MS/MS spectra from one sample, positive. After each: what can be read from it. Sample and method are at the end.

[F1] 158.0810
70.0651, 999 C4H8N+ pyrrolinium (proline/pyrrolidine immonium)
84.0443, 231 C4H6NO+ (C3H6O2 lost)
98.0600, 173 C5H8NO+ (C2H4O2 lost)
106.9918, 176
112.0755, 811 C6H10NO+ (CH2O2 lost)
112.1119, 211
116.0704, 218 C5H10NO2+ (C2H2O lost)
130.0650, 197
140.0704, 161 C7H10NO2+ (H2O lost)
158.0808, 487 precursor
ID: Likely N-acetylproline, CC(=O)N1CCCC1C(=O)O (C7H11NO3, [M+H]+). Class: Carboxylic acids and derivatives. (p = 0.78). Elutes at 42 s.
Candidates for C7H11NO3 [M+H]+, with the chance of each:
  N-acetylproline, CC(=O)N1CCCC1C(=O)O, p=78%
  none of these, p=22%

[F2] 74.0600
56.0498, 865 C3H6N+ (H2O lost)
57.0337, 298 C3H5O+ (NH3 lost)
74.0600, 999 precursor
ID: Ion formula C3H8NO+; adduct and structure open. Possibly formed in the source. (p = 1.00). Elutes at 43 s.

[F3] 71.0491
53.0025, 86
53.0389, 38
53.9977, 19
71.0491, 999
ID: C4H7O+; most likely C4H6O as [M+H]+. No structure assigned. Elutes at 43 s.

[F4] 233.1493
56.0498, 160 C3H6N+
70.0651, 56 C4H8N+
74.0600, 999 C3H8NO+
85.0283, 125 C4H5O2+
86.0316, 68
86.0964, 264 C5H12N+
132.1018, 195 C6H14NO2+
187.1440, 117 C9H19N2O2+ (CH2O2 lost)
215.1389, 55 C10H19N2O3+ (H2O lost)
233.1495, 202 precursor
ID: C10H21N2O4+; most likely C10H20N2O4 as [M+H]+. No structure assigned. Class: Carboxylic acids and derivatives. (p = 0.98). Elutes at 44 s.
Candidates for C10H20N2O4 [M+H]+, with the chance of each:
  Threonylleucine, CC(C)CC(NC(=O)C(N)C(C)O)C(=O)O, p=30%
  Thr-Ile, CCC(C)C(NC(=O)C(N)C(C)O)C(=O)O, p=10%
  none of these, p=60%

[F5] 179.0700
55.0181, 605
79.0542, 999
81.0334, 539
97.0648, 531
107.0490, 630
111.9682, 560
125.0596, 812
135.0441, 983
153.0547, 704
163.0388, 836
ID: Low-mass fragments fit 153.0547 C8H9O3+, 125.0596 C7H9O2+, 107.0490 C7H7O+, 97.0648 C6H9O+, 81.0334 C5H5O+, 79.0542 C6H7+, 55.0181 C3H3O+. Elutes at 45 s.

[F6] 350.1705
70.0652, 999 C4H8N+
72.0808, 87 C4H10N+
86.0964, 52 C5H12N+
136.0756, 193 C8H10NO+
233.1283, 199 C13H17N2O2+
253.1182, 90 C12H17N2O4+ (C5H7NO lost)
261.1232, 117 C14H17N2O3+ (C3H7NO2 lost)
350.1711, 115 precursor
ID: [M+H]+ of C17H23N3O5; a weak lead is Pro-Tyr-Ala, CC(NC(=O)C(Cc1ccc(O)cc1)NC(=O)C1CCCN1)C(=O)O or something close to it. (p = 0.68). Elutes at 46 s.
Candidates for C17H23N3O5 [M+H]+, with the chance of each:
  Pro-Tyr-Ala, CC(NC(=O)C(Cc1ccc(O)cc1)NC(=O)C1CCCN1)C(=O)O, p=68%
  none of these, p=32%

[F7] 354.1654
74.0600, 738 C3H8NO+
84.0443, 313 C4H6NO+
84.0807, 272 C5H10N+
100.0757, 276 C5H10NO+
136.0757, 585 C8H10NO+
145.0970, 999 C6H13N2O2+
165.0546, 263 C9H9O3+
173.0920, 783 C7H13N2O3+
182.0810, 544 C9H12NO3+
354.1610, 278
ID: [M+H]+ of C16H23N3O6; a weak lead is Ala-Thr-Tyr, CC(N)C(=O)NC(C(=O)NC(Cc1ccc(O)cc1)C(=O)O)C(C)O or something close to it. (p = 0.51). Elutes at 46 s.
Candidates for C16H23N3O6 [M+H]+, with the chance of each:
  Thr-Ala-Tyr, CC(NC(=O)C(N)C(C)O)C(=O)NC(Cc1ccc(O)cc1)C(=O)O, p=10%
  Ala-Thr-Tyr, CC(N)C(=O)NC(C(=O)NC(Cc1ccc(O)cc1)C(=O)O)C(C)O, p=10%
  none of these, p=80%

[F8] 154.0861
80.0494, 147 C5H6N+ (C3H6O2 lost)
108.0444, 212 C6H6NO+ (C2H6O lost)
108.0807, 392 C7H10N+ (CH2O2 lost)
116.9661, 200
126.0549, 189 C6H8NO2+ (C2H4 lost)
126.0913, 210 C7H12NO+ (CO lost)
130.9818, 907
136.0391, 186
136.0756, 391 C8H10NO+ (H2O lost)
154.0860, 999 precursor
ID: Ion formula C8H12NO2+; adduct and structure open. (p = 0.99). Elutes at 47 s.
Candidates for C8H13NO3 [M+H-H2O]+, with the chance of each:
  4-oxo-4-pyrrolidin-2-ylbutanoic acid, O=C(O)CCC(=O)C1CCCN1, p=10%
  none of these, p=90%

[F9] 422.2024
70.0651, 205 C4H8N+
83.0603, 359 C4H7N2+
84.0443, 999 C4H6NO+
101.0710, 120 C4H9N2O+
120.0807, 518 C8H10N+
128.0816, 257 C5H10N3O+
129.0657, 365 C5H9N2O2+
166.0861, 322 C9H12NO2+
240.0976, 349 C10H14N3O4+
404.1923, 323 C19H26N5O5+ (H2O lost)
ID: [M+H]+ of C19H27N5O6; probably Gln-Gln-Phe, NC(=O)CCC(N)C(=O)NC(CCC(N)=O)C(=O)NC(Cc1ccccc1)C(=O)O or a near isomer. (p = 0.72). Elutes at 49 s.
Candidates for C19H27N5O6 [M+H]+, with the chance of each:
  Gln-Gln-Phe, NC(=O)CCC(N)C(=O)NC(CCC(N)=O)C(=O)NC(Cc1ccccc1)C(=O)O, p=72%
  none of these, p=28%

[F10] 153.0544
79.0542, 830 C6H7+ (C2H2O3 lost)
83.0490, 381 C5H7O+ (C3H2O2 lost)
93.0698, 407
107.0490, 907 C7H7O+ (CH2O2 lost)
107.0854, 367
110.0348, 999
111.0440, 924 C6H7O2+ (C2H2O lost)
125.0597, 771 C7H9O2+ (CO lost)
130.0166, 436
153.0544, 926 precursor
ID: Ion formula C8H9O3+; adduct and structure open. (p = 1.00). Elutes at 51 s.

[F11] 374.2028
70.0287, 267 C3H4NO+
84.0443, 760 C4H6NO+
86.0963, 476 C5H12N+
87.0551, 978 C3H7N2O+
98.0235, 421 C4H4NO2+
115.0500, 377 C4H7N2O2+
132.0766, 813 C4H10N3O2+
209.0553, 276
226.0818, 460 C9H12N3O4+
243.1087, 999 C9H15N4O4+
ID: [M+H]+ of C15H27N5O6; a weak lead is Asn-Gln-Ile, CCC(C)C(NC(=O)C(CCC(N)=O)NC(=O)C(N)CC(N)=O)C(=O)O or something close to it. Class: Polypeptides. (p = 0.51). Elutes at 52 s.
Candidates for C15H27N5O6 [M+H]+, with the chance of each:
  Asn-Gln-Ile, CCC(C)C(NC(=O)C(CCC(N)=O)NC(=O)C(N)CC(N)=O)C(=O)O, p=20%
  Asn-Gln-Leu, CC(C)CC(NC(=O)C(CCC(N)=O)NC(=O)C(N)CC(N)=O)C(=O)O, p=11%
  none of these, p=69%

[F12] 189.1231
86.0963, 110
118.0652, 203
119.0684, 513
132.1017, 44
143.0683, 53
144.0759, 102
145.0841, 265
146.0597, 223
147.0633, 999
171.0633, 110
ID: Ion formula C8H17N2O3+; adduct and structure open. Some main peaks are unassigned, so the spectrum may be mixed. Elutes at 52 s.

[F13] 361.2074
72.0807, 217 C4H10N+
74.0600, 263 C3H8NO+
83.0603, 361 C4H7N2+
84.0443, 413 C4H6NO+
84.0807, 131 C5H10N+
86.0963, 999 C5H12N+
132.1018, 421 C6H14NO2+
140.0705, 364 C7H10NO2+
184.1079, 211 C8H14N3O2+
343.1969, 429 C15H27N4O5+ (H2O lost)
ID: [M+H]+ of C15H28N4O6; a weak lead is Gln-Thr-Leu, CC(C)CC(NC(=O)C(NC(=O)C(N)CCC(N)=O)C(C)O)C(=O)O or something close to it. (p = 0.51). Elutes at 52 s.
Candidates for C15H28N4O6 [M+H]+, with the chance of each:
  Gln-Thr-Leu, CC(C)CC(NC(=O)C(NC(=O)C(N)CCC(N)=O)C(C)O)C(=O)O, p=30%
  Gln-Thr-Ile, CCC(C)C(NC(=O)C(NC(=O)C(N)CCC(N)=O)C(C)O)C(=O)O, p=11%
  none of these, p=59%

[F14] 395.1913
72.0807, 483 C4H10N+
86.0963, 292 C5H12N+
115.0864, 999 C5H11N2O+
136.0756, 753 C8H10NO+
143.0814, 980 C6H11N2O2+
165.0544, 356 C9H9O3+
169.0967, 302 C8H13N2O2+
182.0810, 839 C9H12NO3+
214.1183, 558 C9H16N3O3+
253.1178, 903 C12H17N2O4+
ID: [M+H]+ of C18H26N4O6; a weak lead is CC(N)C(=O)NC(C)C(=O)NC(C)C(=O)NC(Cc1ccc(O)cc1)C(=O)O or something close to it. (p = 0.68). Elutes at 53 s.
Candidates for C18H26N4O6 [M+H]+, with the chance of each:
  CC(N)C(=O)NC(C)C(=O)NC(C)C(=O)NC(Cc1ccc(O)cc1)C(=O)O, p=68%
  none of these, p=32%

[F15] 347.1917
60.0446, 999 C2H6NO+
72.0808, 182 C4H10N+
74.0600, 145 C3H8NO+
84.0443, 262 C4H6NO+
86.0963, 522 C5H12N+
105.0657, 741 C3H9N2O2+
132.1017, 98 C6H14NO2+
181.0605, 220 C8H9N2O3+
216.0975, 800 C8H14N3O4+
330.1653, 110 C14H24N3O6+ (NH3 lost)
ID: [M+H]+ of C14H26N4O6; a weak lead is Ser-Gln-Ile, CCC(C)C(NC(=O)C(CCC(N)=O)NC(=O)C(N)CO)C(=O)O or something close to it. (p = 0.52). Elutes at 53 s.
Candidates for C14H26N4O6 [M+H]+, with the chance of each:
  Ser-Gln-Ile, CCC(C)C(NC(=O)C(CCC(N)=O)NC(=O)C(N)CO)C(=O)O, p=13%
  Ser-Gln-Leu, CC(C)CC(NC(=O)C(CCC(N)=O)NC(=O)C(N)CO)C(=O)O, p=10%
  none of these, p=77%

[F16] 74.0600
56.0497, 845 C3H6N+ (H2O lost)
57.0337, 292 C3H5O+ (NH3 lost)
74.0600, 999 precursor
ID: Ion formula C3H8NO+; adduct and structure open. Possibly formed in the source. (p = 1.00). Elutes at 54 s.

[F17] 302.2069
69.0699, 73 C5H9+
70.0651, 127 C4H8N+
72.0807, 492 C4H10N+
84.0807, 57 C5H10N+
86.0963, 999 C5H12N+
185.1647, 407 C10H21N2O+
189.1232, 72 C8H17N2O3+
213.1595, 250 C11H21N2O2+ (C3H7NO2 lost)
ID: [M+H]+ of C14H27N3O4; a weak lead is Ile-Val-Ala, CCC(C)C(N)C(=O)NC(C(=O)NC(C)C(=O)O)C(C)C or something close to it. Class: Polypeptides. (p = 0.51). Elutes at 55 s.
Candidates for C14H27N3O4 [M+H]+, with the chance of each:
  Ile-Val-Ala, CCC(C)C(N)C(=O)NC(C(=O)NC(C)C(=O)O)C(C)C, p=24%
  Val-Ile-Ala, CCC(C)C(NC(=O)C(N)C(C)C)C(=O)NC(C)C(=O)O, p=4%
  Leu-Val-Ala, CC(C)CC(N)C(=O)NC(C(=O)NC(C)C(=O)O)C(C)C, p=3%
  none of these, p=69%

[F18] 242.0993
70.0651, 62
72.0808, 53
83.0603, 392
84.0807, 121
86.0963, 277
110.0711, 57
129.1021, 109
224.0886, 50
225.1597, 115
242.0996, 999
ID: Ion formula C9H17NNaO5+; adduct and structure open. Elutes at 55 s.

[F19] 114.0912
68.0495, 42 C4H6N+ (C2H6O lost)
69.0699, 85 C5H9+ (CH3NO lost)
72.9371, 90
79.0542, 109 C6H7+ (H2O + NH3 lost)
86.0601, 12 C4H8NO+ (C2H4 lost)
86.0712, 13
90.9476, 23
96.0807, 83 C6H10N+ (H2O lost)
97.0648, 26 C6H9O+ (NH3 lost)
114.0912, 999 precursor
ID: Tentatively Caprolactam, OC1=NCCCCC1 (C6H11NO, [M+H]+). (p = 0.53). Elutes at 58 s.
Candidates, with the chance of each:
  Caprolactam, OC1=NCCCCC1 as [M+H]+, p=53%
  Aminocaproic acid, NCCCCCC(=O)O as [M+H-H2O]+, p=4%
  none of these, p=43%

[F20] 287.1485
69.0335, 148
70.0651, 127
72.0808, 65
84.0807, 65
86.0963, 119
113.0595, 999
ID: Low-mass fragments fit 113.0595 C6H9O2+, 86.0963 C5H12N+, 84.0807 C5H10N+, 72.0808 C4H10N+, 70.0651 C4H8N+, 69.0335 C4H5O+. Elutes at 60 s.

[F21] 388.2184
83.0602, 387 C4H7N2+
84.0443, 999 C4H6NO+
86.0963, 459 C5H12N+
101.0708, 125 C4H9N2O+
128.0816, 274 C5H10N3O+
129.0656, 380 C5H9N2O2+
132.1017, 198 C6H14NO2+
211.1191, 114 C9H15N4O2+
240.0975, 485 C10H14N3O4+
370.2077, 414 C16H28N5O5+ (H2O lost)
ID: [M+H]+ of C16H29N5O6; a weak lead is Gln-Gln-Ile, CCC(C)C(NC(=O)C(CCC(N)=O)NC(=O)C(N)CCC(N)=O)C(=O)O or something close to it. (p = 0.51). Elutes at 61 s.
Candidates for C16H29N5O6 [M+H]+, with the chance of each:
  Gln-Gln-Leu, CC(C)CC(NC(=O)C(CCC(N)=O)NC(=O)C(N)CCC(N)=O)C(=O)O, p=28%
  Gln-Gln-Ile, CCC(C)C(NC(=O)C(CCC(N)=O)NC(=O)C(N)CCC(N)=O)C(=O)O, p=15%
  none of these, p=57%

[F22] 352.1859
70.0651, 148 C4H8N+
72.0807, 651 C4H10N+
84.0806, 115 C5H10N+
86.0963, 209 C5H12N+
91.0542, 107 C7H7+
120.0807, 394 C8H10N+
136.0756, 999 C8H10NO+
162.0547, 680 C9H8NO2+
235.1438, 466 C13H19N2O2+
263.1388, 168 C14H19N2O3+ (C3H7NO2 lost)
ID: [M+H]+ of C17H25N3O5; a weak lead is Val-Ala-Tyr, CC(NC(=O)C(N)C(C)C)C(=O)NC(Cc1ccc(O)cc1)C(=O)O or something close to it. (p = 0.51). Elutes at 61 s.

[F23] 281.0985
56.0498, 770 C3H6N+
61.0108, 391 C2H5S+
72.0808, 341 C4H10N+
88.0393, 219 C3H6NO2+
91.0540, 153 C7H7+
104.0528, 999 C4H10NS+
120.0807, 837 C8H10N+
150.0581, 187 C5H12NO2S+
166.0861, 284 C9H12NO2+
235.1083, 177
ID: [M+H]+ of C10H20N2O3S2; probably H-met-met-oh, CSCCC(N)C(=O)NC(CCSC)C(=O)O or a near isomer. Class: Carboxylic acids and derivatives. (p = 0.77). Elutes at 63 s.
Candidates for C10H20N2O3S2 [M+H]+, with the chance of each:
  H-met-met-oh, CSCCC(N)C(=O)NC(CCSC)C(=O)O, p=77%
  none of these, p=23%

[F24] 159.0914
55.9346, 124
115.0541, 85 C9H7+ (CH4N2 lost)
117.0571, 87 C8H7N+•
128.9506, 109
130.0650, 200 C9H8N+ (CH3N lost)
132.0806, 832 C9H10N+ (HCN lost)
135.9453, 50
141.0181, 54
142.0650, 147 C10H8N+ (NH3 lost)
159.0914, 999 precursor
ID: C10H11N2+; most likely C10H10N2 as [M+H]+. No structure assigned. (p = 0.78). Elutes at 64 s.
Candidates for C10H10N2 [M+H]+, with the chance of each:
  1,2,3,4-tetrahydropyrrolo[2,3-b]indole, c1ccc2c3c([nH]c2c1)NCC3, p=14%
  none of these, p=86%

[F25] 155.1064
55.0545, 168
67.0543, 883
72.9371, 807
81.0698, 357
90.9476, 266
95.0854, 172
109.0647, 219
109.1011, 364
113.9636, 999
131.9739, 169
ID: Mass differences fit CH2O2 to 109.1011, C2H6O to 109.0647, C2H4O2 to 95.0854. Low-mass fragments fit 109.1011 C8H13+, 109.0647 C7H9O+, 95.0854 C7H11+, 81.0698 C6H9+, 67.0543 C5H7+, 55.0545 C4H7+. Elutes at 64 s.

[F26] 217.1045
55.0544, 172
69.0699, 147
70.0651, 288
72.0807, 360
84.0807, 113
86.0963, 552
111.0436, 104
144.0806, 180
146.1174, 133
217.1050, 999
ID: Low-mass fragments fit 86.0963 C5H12N+, 84.0807 C5H10N+, 72.0807 C4H10N+, 70.0651 C4H8N+, 55.0544 C4H7+. Elutes at 64 s.

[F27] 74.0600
56.0497, 876 C3H6N+ (H2O lost)
57.0337, 294 C3H5O+ (NH3 lost)
74.0600, 999 precursor
ID: Ion formula C3H8NO+; adduct and structure open. Possibly formed in the source. (p = 1.00). Elutes at 65 s.

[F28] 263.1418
69.0699, 82 C5H9+
70.0651, 999 C4H8N+
86.0963, 811 C5H12N+
150.0581, 80 C5H12NO2S+
217.0640, 44
263.1394, 253 precursor
ID: C11H23N2O3S+; most likely C11H22N2O3S as [M+H]+. No structure assigned. Class: Carboxylic acids and derivatives. (p = 0.93). Elutes at 67 s.
Candidates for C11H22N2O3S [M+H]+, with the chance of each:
  Leu-met, CSCCC(NC(=O)C(N)CC(C)C)C(=O)O, p=17%
  H-Ile-Met-OH, CCC(C)C(N)C(=O)NC(CCSC)C(=O)O, p=7%
  none of these, p=76%

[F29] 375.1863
72.0807, 322 C4H10N+
74.0600, 217 C3H8NO+
84.0443, 668 C4H6NO+
84.0807, 302 C5H10N+
86.0963, 999 C5H12N+
129.1021, 273 C6H13N2O+
132.1018, 196 C6H14NO2+
144.0653, 485 C6H10NO3+
161.0917, 518 C6H13N2O3+
244.0925, 278 C9H14N3O5+
ID: Best ion formula, uncertain: C15H27N4O7+. (p = 0.80). Elutes at 67 s.
Candidates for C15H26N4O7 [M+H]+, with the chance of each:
  Gln-Asp-Ile, CCC(C)C(NC(=O)C(CC(=O)O)NC(=O)C(N)CCC(N)=O)C(=O)O, p=15%
  Ile-Asp-Gln, CCC(C)C(N)C(=O)NC(CC(=O)O)C(=O)NC(CCC(N)=O)C(=O)O, p=10%
  Ile-Glu-Asn, CCC(C)C(N)C(=O)NC(CCC(=O)O)C(=O)NC(CC(N)=O)C(=O)O, p=7%
  CCC(C)C(N)C(=O)NC(CC(=O)O)C(=O)NC(CCC(=O)O)C(N)=O (in silico), p=3%
  none of these, p=65%

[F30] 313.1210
56.0497, 785 C3H6N+
61.0108, 424 C2H5S+
83.0603, 104 C4H7N2+
84.0444, 120 C4H6NO+
86.0963, 176 C5H12N+
104.0527, 999 C4H10NS+
136.0756, 434 C8H10NO+
155.0813, 103 C7H11N2O2+
182.0800, 172 C9H12NO3+
313.1208, 138 precursor
ID: [M+H]+ of C14H20N2O4S; probably Methionyl-tyrosine, CSCCC(N)C(=O)NC(Cc1ccc(O)cc1)C(=O)O or a near isomer. Class: Carboxylic acids and derivatives. (p = 0.75). Elutes at 67 s.
Candidates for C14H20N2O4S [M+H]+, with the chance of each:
  Methionyl-tyrosine, CSCCC(N)C(=O)NC(Cc1ccc(O)cc1)C(=O)O, p=75%
  none of these, p=25%

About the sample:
Organism: Mus musculus
Mass spectrometer: Q Exactive
Preparation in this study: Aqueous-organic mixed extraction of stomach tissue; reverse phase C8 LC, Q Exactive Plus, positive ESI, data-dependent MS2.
Material: stomach tissue
Method: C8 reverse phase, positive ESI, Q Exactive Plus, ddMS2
Study: Mice GIMap Stomach Positive
